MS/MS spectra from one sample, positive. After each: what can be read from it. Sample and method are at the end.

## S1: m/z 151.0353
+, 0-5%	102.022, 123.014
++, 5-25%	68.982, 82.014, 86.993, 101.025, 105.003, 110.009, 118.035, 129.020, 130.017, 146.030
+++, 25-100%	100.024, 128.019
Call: Likely magnesium adduct ion: MgC5H7N2O2+. (p = 0.79). tR 4.5 min.

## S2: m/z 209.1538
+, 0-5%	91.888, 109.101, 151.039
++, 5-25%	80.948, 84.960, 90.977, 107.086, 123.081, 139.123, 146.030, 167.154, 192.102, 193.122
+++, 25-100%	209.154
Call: Best ion formula, uncertain: C13H21O2+. A better scan would help confirm this. tR 4.6 min.

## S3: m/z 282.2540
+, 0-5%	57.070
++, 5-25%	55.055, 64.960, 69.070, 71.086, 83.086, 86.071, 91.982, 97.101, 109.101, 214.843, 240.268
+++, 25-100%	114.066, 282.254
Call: Candidate ion formulas, none certain: C16H32N3O+ 0.67. Under C16H32N3O+: assigned ions: 114.066 C4H8N3O+, 109.101 C8H13+, 97.101 C7H13+, 86.071 C3H8N3+, 83.086 C6H11+, 71.086 C5H11+, 69.070 C5H9+, 57.070 C4H9+, 55.055 C4H7+. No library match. tR 4.6 min.

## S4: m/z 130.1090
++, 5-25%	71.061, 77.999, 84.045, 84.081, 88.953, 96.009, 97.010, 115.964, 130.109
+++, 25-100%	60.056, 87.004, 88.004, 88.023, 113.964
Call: C4H12N5+; most likely C4H11N5 as [M+H]+. No structure assigned. Some main peaks are unassigned, so the spectrum may be mixed. tR 4.6 min.

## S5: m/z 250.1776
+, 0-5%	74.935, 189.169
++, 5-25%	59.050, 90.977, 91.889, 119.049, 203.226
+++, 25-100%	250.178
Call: The ion is C13H25NNaO2+. Another ion of the same compound would help confirm this. tR 5.0 min.

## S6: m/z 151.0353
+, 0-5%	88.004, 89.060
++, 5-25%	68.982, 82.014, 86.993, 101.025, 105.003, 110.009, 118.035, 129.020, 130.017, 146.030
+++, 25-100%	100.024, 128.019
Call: Likely magnesium adduct ion: MgC5H7N2O2+. (p = 0.79). tR 5.0 min.

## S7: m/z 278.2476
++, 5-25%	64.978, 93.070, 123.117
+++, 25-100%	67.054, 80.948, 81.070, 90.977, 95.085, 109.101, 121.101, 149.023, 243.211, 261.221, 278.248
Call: The ion is C18H32NO+. (p = 0.96). tR 4.8 min.
Fragment ions: 278.248 C18H32NO+ (precursor); 261.221 C18H29O+ loss of NH3; 243.211 C18H27+ loss of H2O + NH3; 123.117 C9H15+ loss of C9H17NO; 121.101 C9H13+ loss of C9H19NO; 109.101 C8H13+ loss of C10H19NO; 95.085 C7H11+ loss of C11H21NO; 93.070 C7H9+ loss of C11H23NO; 81.070 C6H9+ loss of C12H23NO; 67.054 C5H7+

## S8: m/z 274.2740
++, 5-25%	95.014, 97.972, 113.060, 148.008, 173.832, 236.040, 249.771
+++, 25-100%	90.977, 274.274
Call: Best ion formula, uncertain: C16H36NO2+. tR 4.6 min.

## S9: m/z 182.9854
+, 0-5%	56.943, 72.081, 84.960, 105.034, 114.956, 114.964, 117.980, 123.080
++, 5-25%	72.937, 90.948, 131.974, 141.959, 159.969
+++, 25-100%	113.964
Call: Likely inorganic or metal-containing ion. (p = 0.80). tR 4.9 min.

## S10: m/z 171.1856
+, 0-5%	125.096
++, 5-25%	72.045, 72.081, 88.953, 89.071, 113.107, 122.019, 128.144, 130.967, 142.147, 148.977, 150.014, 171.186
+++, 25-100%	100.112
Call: C10H23N2+; most likely C10H22N2 as [M+H]+. No structure assigned. (p = 0.86). tR 4.5 min.
Candidates for C10H22N2 [M+H]+, with the chance of each: 0.17 N,N,N',N'-tetraethylethene-1,2-diamine, CCN(C=CN(CC)CC)CC; 0.83 not listed
Fragment ions: 171.186 C10H23N2+ (precursor); 128.144 C8H18N+ loss of C2H5N; 113.107 C6H13N2+ loss of C4H10; 100.112 C6H14N+ loss of C4H9N; 72.081 C4H10N+ loss of C6H13N

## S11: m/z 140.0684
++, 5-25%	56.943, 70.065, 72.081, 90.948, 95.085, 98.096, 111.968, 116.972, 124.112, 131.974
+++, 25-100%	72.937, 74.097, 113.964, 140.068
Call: By mass alone: 72.081 C4H10N+, 70.065 C4H8N+. Formula: undetermined. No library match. tR 4.6 min.

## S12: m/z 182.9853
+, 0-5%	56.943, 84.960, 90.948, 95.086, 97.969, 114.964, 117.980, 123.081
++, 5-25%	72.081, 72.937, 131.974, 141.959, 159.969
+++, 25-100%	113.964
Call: Likely inorganic or metal-containing ion. (p = 0.80). tR 4.4 min.

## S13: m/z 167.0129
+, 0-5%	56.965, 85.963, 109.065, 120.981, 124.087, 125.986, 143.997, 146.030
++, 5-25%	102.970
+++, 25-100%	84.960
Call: Likely inorganic or metal-containing ion. (p = 0.80). tR 5.1 min.

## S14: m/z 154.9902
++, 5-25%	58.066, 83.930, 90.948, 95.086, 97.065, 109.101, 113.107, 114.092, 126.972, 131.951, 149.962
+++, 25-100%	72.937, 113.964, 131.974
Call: Likely inorganic or metal-containing ion. (p = 0.80). tR 4.9 min.

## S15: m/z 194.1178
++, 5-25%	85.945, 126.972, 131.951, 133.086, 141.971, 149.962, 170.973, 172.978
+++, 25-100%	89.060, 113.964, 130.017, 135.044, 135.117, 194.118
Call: Best ion formula, uncertain: C11H16NO2+. tR 4.7 min.

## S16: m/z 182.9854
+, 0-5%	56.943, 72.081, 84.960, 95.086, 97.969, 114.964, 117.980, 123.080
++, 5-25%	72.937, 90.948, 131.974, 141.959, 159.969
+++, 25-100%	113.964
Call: Likely inorganic or metal-containing ion. (p = 0.80). tR 4.6 min.

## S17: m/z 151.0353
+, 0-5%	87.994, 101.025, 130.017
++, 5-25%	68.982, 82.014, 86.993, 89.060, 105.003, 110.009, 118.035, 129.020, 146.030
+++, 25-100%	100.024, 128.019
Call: Likely magnesium adduct ion: MgC5H7N2O2+. (p = 0.79). tR 4.9 min.

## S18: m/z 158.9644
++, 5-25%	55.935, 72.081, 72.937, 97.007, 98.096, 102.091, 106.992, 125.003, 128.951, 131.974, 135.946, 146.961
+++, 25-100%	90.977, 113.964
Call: Likely inorganic or metal-containing ion. A better scan would help confirm this. (p = 0.78). tR 5.0 min.

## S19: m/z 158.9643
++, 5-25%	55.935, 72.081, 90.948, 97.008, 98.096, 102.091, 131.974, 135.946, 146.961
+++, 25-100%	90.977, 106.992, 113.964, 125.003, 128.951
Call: Likely inorganic or metal-containing ion. A better scan would help confirm this. (p = 0.78). tR 4.6 min.

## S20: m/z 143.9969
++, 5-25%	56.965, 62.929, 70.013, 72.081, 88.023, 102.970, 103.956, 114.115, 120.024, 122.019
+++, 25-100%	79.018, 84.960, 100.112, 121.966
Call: By mass alone: 79.018 C5H3O+. Formula: undetermined. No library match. tR 4.5 min.

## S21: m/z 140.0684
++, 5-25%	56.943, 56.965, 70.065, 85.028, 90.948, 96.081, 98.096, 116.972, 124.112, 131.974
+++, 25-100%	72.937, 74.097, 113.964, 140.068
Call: By mass alone: 70.065 C4H8N+. Formula: undetermined. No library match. tR 5.0 min.

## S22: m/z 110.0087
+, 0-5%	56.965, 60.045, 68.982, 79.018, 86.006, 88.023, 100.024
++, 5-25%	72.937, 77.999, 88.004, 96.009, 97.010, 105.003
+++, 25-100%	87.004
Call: Likely magnesium adduct ion: MgC3H4NO2+. (p = 0.94). tR 4.5 min.

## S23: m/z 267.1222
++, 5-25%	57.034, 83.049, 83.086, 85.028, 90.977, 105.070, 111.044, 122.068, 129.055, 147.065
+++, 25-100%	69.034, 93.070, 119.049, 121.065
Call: C14H19O5+; most likely C14H18O5 as [M+H]+. No structure assigned. (p = 0.77). tR 4.4 min.
Fragment ions: 147.065 C6H11O4+ loss of C8H8O; 129.055 C6H9O3+ loss of C8H10O2; 121.065 C8H9O+ loss of C6H10O4; 119.049 C8H7O+ loss of C6H12O4; 111.044 C6H7O2+ loss of C8H12O3; 105.070 C8H9+ loss of C6H10O5; 93.070 C7H9+ loss of C7H10O5; 85.028 C4H5O2+ loss of C10H14O3; 83.086 C6H11+ loss of C8H8O5; 83.049 C5H7O+ loss of C9H12O4; 69.034 C4H5O+ loss of C10H14O4; 57.034 C3H5O+

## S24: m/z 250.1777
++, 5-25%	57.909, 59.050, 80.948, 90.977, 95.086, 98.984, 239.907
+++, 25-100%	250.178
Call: The ion is C13H25NNaO2+. Another ion of the same compound would help confirm this. tR 4.6 min.

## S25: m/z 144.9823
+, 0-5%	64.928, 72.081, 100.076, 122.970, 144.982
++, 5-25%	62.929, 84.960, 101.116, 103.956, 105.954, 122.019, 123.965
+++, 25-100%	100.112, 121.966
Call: Likely inorganic or metal-containing ion. (p = 0.80). tR 4.9 min.

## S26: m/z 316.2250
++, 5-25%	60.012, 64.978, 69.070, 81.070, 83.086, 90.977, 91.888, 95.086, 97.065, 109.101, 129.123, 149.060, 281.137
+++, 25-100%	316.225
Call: The ion is C18H31NNaO2+. Another ion of the same compound would help confirm this. tR 5.0 min.

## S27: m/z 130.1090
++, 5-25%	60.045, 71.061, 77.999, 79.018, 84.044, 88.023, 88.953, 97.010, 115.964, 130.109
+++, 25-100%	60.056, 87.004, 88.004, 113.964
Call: C4H12N5+; most likely C4H11N5 as [M+H]+. No structure assigned. Some main peaks are unassigned, so the spectrum may be mixed. tR 4.9 min.

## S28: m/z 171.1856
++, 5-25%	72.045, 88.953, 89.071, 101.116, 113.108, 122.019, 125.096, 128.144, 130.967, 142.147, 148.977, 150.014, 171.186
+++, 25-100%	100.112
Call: C10H23N2+; most likely C10H22N2 as [M+H]+. No structure assigned. (p = 0.86). tR 4.7 min.
Candidates for C10H22N2 [M+H]+, with the chance of each: 0.17 N,N,N',N'-tetraethylethene-1,2-diamine, CCN(C=CN(CC)CC)CC; 0.83 not listed
Fragment ions: 171.186 C10H23N2+ (precursor); 128.144 C8H18N+ loss of C2H5N; 113.108 C6H13N2+ loss of C4H10; 100.112 C6H14N+ loss of C4H9N

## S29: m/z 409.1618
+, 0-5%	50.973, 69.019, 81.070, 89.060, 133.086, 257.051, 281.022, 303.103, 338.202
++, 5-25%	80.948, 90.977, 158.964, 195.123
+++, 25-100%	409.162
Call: Best ion formula, uncertain: C22H26NaO6+. A better scan would help confirm this. tR 4.9 min.

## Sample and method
Source: Homo sapiens
MS platform: Q Exactive
Material: stool
Clinical group: schizophrenia
Method: positive mode, Q Exactive
Data set: Schizophrenia and aging study
